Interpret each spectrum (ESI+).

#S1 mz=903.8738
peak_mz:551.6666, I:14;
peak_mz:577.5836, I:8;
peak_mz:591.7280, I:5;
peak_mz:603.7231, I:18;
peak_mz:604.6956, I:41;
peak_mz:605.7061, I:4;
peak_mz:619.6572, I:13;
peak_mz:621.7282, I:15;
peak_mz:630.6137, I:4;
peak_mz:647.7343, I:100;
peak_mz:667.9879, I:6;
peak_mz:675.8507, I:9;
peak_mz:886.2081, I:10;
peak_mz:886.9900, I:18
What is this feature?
Ion formula probably C59H115O5+. A better scan would help confirm this. Retention 4452 s.

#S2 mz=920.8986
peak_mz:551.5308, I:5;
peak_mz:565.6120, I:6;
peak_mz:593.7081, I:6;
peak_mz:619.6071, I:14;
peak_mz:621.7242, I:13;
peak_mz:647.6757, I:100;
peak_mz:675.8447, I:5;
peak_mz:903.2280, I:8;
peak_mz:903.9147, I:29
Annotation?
Ion formula probably C59H118NO5+. Retention 4437 s.

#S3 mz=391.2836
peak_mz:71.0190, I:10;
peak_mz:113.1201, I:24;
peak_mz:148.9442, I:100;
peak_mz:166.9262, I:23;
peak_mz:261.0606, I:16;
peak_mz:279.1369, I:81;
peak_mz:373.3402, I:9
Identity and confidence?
Ion formula probably C24H39O4+. A better scan would help confirm this. Some main peaks are unassigned, so the spectrum may be mixed. Retention 4464 s.

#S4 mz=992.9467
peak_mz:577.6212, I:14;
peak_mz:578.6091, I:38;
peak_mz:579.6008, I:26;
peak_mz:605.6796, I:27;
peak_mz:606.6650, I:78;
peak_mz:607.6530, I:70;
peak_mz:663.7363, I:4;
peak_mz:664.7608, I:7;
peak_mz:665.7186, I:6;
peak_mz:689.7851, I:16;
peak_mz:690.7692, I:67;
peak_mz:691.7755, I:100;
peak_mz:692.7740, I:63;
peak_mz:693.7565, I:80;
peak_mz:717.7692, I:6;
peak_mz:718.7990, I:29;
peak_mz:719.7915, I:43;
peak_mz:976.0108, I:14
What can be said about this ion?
Ion formula probably C63H124NO6+. What was isolated is the M+2 isotope of that ion. Retention 4450 s.

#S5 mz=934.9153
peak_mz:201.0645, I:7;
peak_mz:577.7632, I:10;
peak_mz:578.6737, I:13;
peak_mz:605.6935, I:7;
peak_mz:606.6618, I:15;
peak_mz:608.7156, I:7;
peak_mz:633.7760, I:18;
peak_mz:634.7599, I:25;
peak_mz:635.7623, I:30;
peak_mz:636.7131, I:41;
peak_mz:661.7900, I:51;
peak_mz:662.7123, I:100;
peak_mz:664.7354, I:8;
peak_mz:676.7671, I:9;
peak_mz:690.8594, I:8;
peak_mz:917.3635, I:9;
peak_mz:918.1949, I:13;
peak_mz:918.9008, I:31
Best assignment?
Ion formula probably C60H120NO5+. A better scan would help confirm this. Retention 4463 s.

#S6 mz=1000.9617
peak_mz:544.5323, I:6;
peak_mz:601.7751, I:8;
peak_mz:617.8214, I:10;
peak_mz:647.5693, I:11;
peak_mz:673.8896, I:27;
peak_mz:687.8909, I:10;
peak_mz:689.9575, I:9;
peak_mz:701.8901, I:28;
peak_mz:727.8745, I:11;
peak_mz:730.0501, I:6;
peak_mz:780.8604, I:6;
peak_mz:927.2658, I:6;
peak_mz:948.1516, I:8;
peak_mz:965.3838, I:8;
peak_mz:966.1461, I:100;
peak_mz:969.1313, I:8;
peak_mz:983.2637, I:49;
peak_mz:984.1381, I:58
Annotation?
Ion formula probably C65H126NO5+. A better scan would help confirm this. Retention 4473 s.

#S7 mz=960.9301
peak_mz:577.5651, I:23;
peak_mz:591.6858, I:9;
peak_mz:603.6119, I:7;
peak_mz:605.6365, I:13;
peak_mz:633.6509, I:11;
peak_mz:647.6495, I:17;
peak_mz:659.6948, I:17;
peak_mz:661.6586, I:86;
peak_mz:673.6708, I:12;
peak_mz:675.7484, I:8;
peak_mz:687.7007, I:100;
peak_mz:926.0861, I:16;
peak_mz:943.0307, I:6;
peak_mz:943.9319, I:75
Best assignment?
Ion formula probably C62H122NO5+. Estimated probability 0.58. Retention 4456 s.
Peak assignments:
- 687.7007 = C47H91O2+

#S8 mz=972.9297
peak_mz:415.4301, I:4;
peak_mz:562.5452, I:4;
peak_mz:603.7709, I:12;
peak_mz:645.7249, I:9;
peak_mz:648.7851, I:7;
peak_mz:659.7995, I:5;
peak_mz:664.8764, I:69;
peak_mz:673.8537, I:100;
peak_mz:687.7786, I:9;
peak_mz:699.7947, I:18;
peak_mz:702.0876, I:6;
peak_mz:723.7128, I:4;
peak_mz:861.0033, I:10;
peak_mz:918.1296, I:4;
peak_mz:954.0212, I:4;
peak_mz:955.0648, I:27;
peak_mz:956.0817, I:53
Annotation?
Ion formula probably C63H122NO5+. A better scan would help confirm this. Retention 4436 s.

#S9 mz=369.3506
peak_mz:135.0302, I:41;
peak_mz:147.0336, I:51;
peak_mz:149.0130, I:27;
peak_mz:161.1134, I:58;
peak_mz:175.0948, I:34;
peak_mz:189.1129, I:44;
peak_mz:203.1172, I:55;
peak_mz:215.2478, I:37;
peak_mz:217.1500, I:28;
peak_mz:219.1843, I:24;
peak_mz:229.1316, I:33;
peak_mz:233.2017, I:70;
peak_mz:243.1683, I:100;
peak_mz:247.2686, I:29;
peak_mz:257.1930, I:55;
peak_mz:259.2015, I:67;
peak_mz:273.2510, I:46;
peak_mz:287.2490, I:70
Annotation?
Ion formula C27H45+; adduct and structure open. A better scan would help confirm this. Some main peaks are unassigned, so the spectrum may be mixed. Retention 4448 s.

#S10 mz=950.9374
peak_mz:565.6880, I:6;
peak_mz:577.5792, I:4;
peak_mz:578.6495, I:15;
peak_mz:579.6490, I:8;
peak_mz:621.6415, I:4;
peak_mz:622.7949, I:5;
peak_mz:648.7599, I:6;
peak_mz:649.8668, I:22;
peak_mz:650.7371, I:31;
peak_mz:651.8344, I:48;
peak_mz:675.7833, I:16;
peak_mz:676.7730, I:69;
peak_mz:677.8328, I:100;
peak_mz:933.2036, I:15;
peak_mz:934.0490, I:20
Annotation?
Ion formula probably C61H122NO5+. What was isolated is the M+2 isotope of that ion. Retention 4479 s.

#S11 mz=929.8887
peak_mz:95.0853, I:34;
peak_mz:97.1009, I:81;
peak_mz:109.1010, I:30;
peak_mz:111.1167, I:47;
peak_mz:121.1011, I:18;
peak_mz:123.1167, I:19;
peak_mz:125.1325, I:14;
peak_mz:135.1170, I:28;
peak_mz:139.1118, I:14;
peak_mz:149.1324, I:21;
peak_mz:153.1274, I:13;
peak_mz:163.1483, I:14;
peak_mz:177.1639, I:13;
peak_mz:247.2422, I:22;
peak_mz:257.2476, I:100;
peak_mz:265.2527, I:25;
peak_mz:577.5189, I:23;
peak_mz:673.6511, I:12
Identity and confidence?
Likely formula C61H116O5 ([M+H]+, ion C61H117O5+). Estimated probability 0.81. Retention 4442 s.
Peak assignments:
- 95.0853 = C7H11+
- 97.1009 = C7H13+
- 109.1010 = C8H13+
- 111.1167 = C8H15+
- 121.1011 = C9H13+
- 123.1167 = C9H15+
- 125.1325 = C9H17+
- 135.1170 = C10H15+
- 139.1118 = C9H15O+
- 149.1324 = C11H17+
- 153.1274 = C10H17O+
- 163.1483 = C12H19+
- 177.1639 = C13H21+
- 247.2422 = C18H31+
- 257.2476 = C16H33O2+
- 265.2527 = C18H33O+
- 577.5189 = C37H69O4+
- 673.6511 = C45H85O3+

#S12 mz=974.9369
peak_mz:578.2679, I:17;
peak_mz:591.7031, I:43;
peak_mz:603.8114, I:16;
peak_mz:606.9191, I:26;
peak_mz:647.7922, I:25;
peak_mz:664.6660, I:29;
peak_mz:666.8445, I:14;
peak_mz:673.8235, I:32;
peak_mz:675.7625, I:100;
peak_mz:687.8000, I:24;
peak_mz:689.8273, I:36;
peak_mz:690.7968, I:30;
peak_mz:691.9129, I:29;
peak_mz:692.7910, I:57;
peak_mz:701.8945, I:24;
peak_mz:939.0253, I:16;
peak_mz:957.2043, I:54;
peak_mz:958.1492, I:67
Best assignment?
Ion formula probably C63H122NO5+. What was isolated is the M+2 isotope of that ion. Retention 4446 s.

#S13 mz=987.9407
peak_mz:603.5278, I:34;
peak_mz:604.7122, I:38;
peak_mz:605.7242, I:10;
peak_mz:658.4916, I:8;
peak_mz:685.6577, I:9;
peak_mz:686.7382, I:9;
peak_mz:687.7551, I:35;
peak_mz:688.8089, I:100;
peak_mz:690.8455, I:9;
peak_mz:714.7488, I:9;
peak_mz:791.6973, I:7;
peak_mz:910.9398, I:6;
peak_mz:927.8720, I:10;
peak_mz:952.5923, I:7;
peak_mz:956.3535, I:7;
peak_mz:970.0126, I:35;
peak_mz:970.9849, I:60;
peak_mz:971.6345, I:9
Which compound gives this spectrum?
Ion formula probably C63H123N2O5+. Another ion of the same compound would help confirm this. Retention 4444 s.

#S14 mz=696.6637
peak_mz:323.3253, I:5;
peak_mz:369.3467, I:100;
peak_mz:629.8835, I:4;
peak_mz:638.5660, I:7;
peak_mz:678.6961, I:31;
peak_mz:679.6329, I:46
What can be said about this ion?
Ion formula probably C47H86NO2+. Retention 4438 s.

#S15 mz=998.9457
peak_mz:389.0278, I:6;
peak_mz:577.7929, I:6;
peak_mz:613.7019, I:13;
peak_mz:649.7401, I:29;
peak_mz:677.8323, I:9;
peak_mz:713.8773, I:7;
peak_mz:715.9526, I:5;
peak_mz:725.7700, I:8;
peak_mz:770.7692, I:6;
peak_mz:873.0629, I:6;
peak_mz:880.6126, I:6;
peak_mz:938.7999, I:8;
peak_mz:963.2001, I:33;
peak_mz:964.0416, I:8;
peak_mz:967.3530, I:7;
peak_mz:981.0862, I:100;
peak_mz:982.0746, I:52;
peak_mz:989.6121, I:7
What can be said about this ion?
Ion formula probably C65H124NO5+. A better scan would help confirm this. Retention 4468 s.

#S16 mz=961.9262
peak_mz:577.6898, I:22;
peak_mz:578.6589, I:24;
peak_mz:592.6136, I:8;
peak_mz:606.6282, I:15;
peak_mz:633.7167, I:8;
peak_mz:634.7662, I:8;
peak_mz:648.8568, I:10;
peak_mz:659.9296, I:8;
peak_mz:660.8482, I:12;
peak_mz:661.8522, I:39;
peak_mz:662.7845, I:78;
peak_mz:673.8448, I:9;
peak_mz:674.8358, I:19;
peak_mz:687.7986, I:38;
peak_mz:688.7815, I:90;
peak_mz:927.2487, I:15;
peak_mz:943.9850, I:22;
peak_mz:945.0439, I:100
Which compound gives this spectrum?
Ion formula probably C61H121N2O5+. Another ion of the same compound would help confirm this. Retention 4451 s.

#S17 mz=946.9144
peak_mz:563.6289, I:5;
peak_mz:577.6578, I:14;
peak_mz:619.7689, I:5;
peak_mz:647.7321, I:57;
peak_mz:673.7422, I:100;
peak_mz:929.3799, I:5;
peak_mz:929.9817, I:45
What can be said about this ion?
Ion formula probably C61H120NO5+. A better scan would help confirm this. Retention 4435 s.

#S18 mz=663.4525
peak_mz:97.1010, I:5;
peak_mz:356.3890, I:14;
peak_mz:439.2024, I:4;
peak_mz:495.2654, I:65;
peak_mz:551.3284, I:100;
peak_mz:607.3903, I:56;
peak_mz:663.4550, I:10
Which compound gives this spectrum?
Tentatively Tris(2,4-di-tert-butylphenyl)phosphate, CC(C)(C)c1ccc(OP(=O)(Oc2ccc(C(C)(C)C)cc2C(C)(C)C)Oc2ccc(C(C)(C)C)cc2C(C)(C)C)c(C(C)(C)C)c1 (C42H63O4P, [M+H]+). Estimated probability 0.65. Retention 4468 s.
Peak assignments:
- 97.1010 = C7H13+
- 439.2024 = C26H32O4P+
- 495.2654 = C30H40O4P+
- 551.3284 = C34H48O4P+
- 607.3903 = C38H56O4P+ loss of C4H8
- 663.4550 = precursor
Candidates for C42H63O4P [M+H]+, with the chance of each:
- Tris(2,4-di-tert-butylphenyl)phosphate, CC(C)(C)c1ccc(OP(=O)(Oc2ccc(C(C)(C)C)cc2C(C)(C)C)Oc2ccc(C(C)(C)C)cc2C(C)(C)C)c(C(C)(C)C)c1 (0.65)
- not listed (0.35)

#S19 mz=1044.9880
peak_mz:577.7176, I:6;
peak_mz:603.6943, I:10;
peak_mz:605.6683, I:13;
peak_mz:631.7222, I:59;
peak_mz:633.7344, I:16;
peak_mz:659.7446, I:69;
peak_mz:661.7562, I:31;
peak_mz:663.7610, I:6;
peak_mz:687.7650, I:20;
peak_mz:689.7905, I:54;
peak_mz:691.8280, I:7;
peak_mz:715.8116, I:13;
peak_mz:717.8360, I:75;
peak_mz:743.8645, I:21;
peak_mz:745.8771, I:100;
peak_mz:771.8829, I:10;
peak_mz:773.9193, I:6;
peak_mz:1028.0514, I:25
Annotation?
Ion formula probably C67H130NO6+. Retention 4482 s.

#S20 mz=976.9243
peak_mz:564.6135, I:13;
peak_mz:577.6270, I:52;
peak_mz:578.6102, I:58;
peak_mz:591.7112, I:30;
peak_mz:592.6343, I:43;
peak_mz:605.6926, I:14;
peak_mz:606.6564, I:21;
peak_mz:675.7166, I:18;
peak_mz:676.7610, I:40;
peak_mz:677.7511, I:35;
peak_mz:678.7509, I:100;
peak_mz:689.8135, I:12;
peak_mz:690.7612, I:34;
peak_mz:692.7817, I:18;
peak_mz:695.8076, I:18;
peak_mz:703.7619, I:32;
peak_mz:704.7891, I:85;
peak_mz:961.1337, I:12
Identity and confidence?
Ion formula probably C62H122NO6+. Retention 4439 s.

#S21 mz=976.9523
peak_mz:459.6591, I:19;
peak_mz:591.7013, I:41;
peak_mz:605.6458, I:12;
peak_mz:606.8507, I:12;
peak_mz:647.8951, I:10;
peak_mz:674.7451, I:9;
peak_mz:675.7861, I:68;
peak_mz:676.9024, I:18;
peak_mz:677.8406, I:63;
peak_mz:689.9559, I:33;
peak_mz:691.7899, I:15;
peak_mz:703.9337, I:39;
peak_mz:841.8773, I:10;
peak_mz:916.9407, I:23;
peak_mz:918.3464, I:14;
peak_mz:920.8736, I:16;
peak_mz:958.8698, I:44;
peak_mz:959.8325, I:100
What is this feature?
Ion formula probably C63H124NO5+. What was isolated is the M+2 isotope of that ion. Retention 4472 s.

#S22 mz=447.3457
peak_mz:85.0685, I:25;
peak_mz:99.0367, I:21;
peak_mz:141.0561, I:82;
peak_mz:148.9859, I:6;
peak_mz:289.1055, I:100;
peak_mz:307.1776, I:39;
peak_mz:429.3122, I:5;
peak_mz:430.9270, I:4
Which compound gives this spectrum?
Ion formula probably C28H47O4+. A better scan would help confirm this. Some main peaks are unassigned, so the spectrum may be mixed. Retention 4457 s.

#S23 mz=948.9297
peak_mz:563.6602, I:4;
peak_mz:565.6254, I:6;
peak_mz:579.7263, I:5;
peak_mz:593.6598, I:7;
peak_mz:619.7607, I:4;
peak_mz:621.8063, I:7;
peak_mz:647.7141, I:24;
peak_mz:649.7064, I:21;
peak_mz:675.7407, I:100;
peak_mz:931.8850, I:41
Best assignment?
Ion formula probably C61H122NO5+. Retention 4471 s.

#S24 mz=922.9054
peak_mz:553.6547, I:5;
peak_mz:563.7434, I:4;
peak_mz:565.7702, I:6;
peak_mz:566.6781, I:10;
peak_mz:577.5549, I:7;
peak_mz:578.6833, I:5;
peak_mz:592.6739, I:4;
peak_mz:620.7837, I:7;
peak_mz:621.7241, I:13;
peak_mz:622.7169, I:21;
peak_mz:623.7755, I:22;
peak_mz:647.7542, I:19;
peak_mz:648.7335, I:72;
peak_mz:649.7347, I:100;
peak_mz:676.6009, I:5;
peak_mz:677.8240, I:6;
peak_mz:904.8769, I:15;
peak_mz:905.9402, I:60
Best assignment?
Ion formula probably C59H118NO5+. What was isolated is the M+2 isotope of that ion. Retention 4442 s.

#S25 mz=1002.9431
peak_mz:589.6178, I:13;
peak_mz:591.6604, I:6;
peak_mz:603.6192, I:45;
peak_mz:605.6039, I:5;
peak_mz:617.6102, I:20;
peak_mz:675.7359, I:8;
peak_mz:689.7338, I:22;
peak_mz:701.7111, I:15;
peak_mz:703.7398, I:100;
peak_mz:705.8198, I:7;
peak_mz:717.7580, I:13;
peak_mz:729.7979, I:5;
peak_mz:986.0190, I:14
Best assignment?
Ion formula C64H124NO6+; adduct and structure open. A better scan would help confirm this. Retention 4440 s.

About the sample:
Species: Homo sapiens
Instrument: LTQ Orbitrap Velos
Material: Calu-3 2B4 cells
Treatment: MERS-CoV delta16 mutant infection
Time: 0 hours
Method: lipidomics, positive mode
Dataset: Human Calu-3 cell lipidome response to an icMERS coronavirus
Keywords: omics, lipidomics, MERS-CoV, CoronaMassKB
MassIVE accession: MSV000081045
